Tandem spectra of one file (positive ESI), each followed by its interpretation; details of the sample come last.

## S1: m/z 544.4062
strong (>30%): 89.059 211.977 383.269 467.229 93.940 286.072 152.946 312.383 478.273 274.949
Composition C26H58NO10+; not identified further. This scan alone may not settle the call. Eluted at 8.6 min.

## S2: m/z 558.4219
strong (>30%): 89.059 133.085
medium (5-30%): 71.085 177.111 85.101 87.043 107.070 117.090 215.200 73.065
[M+NH4]+ of C27H56O10; best candidate, uncertain: CCCCCCCCCOCCOCCOCCOCCOCCOCCOCCOCCOCCO. Class: Organooxygen compounds. (p = 0.54). Eluted at 9.1 min.
Candidates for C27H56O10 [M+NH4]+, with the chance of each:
- CCCCCCCCCOCCOCCOCCOCCOCCOCCOCCOCCOCCO, p=0.54
- none of these, p=0.46

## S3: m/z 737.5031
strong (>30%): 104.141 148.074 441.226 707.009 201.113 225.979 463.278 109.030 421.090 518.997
Composition C36H74NaO13+; not identified further. Another ion of the same compound would help confirm this. Much of the strong signal is not assigned to this ion. Eluted at 9.0 min.

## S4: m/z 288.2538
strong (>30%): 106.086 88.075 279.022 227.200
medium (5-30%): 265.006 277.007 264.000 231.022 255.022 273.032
[M+H]+ of C16H33NO3; a weak lead is Lauryl diethanolamide, CCCCCCCCCCCC(=O)N(CCO)CCO or something close to it. This scan alone may not settle the call. (p = 0.54). Eluted at 8.5 min.
Candidates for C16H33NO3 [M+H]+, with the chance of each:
- Lauryl diethanolamide, CCCCCCCCCCCC(=O)N(CCO)CCO, p=0.54
- 2-(2-aminoethoxy)ethyl dodecanoate, CCCCCCCCCCCC(=O)OCCOCCN, p=0.03
- none of these, p=0.43

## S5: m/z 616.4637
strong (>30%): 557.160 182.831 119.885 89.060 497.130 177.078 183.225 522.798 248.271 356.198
Best ion formula, uncertain: C30H66NO11+. Eluted at 9.2 min.

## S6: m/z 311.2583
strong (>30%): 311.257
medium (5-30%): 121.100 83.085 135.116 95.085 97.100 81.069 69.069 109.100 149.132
Ion C19H35O3+, likely [M+H-H2O]+ of C19H36O4; structure open. Class: Glycerolipids. (p = 0.88). Eluted at 8.7 min.

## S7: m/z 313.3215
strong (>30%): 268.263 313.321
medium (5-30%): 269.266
Likely N-[3-(dimethylamino)propyl]tetradecanamide, CCCCCCCCCCCCCC(=O)NCCCN(C)C or a close isomer (C19H40N2O, [M+H]+). Class: Fatty Acyls. (p = 0.81). Eluted at 8.8 min.
Candidates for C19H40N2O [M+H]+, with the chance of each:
- N-[3-(dimethylamino)propyl]tetradecanamide, CCCCCCCCCCCCCC(=O)NCCCN(C)C, p=0.81
- none of these, p=0.19

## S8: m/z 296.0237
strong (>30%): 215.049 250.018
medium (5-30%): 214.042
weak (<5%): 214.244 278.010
Likely Diclofenac, O=C(O)Cc1ccccc1Nc1c(Cl)cccc1Cl (C14H11Cl2NO2, [M+H]+). Class: Benzene and substituted derivatives. (p = 0.79). Eluted at 8.5 min.
Candidates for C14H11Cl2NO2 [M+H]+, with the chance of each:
- Diclofenac, O=C(O)Cc1ccccc1Nc1c(Cl)cccc1Cl, p=0.79
- 2-[3-amino-2-(2,6-dichlorophenyl)phenyl]acetic acid, Nc1cccc(CC(=O)O)c1-c1c(Cl)cccc1Cl, p=0.05
- none of these, p=0.16

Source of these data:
Source given for the study: environmental samples
MS platform: LTQ Orbitrap Elite
Study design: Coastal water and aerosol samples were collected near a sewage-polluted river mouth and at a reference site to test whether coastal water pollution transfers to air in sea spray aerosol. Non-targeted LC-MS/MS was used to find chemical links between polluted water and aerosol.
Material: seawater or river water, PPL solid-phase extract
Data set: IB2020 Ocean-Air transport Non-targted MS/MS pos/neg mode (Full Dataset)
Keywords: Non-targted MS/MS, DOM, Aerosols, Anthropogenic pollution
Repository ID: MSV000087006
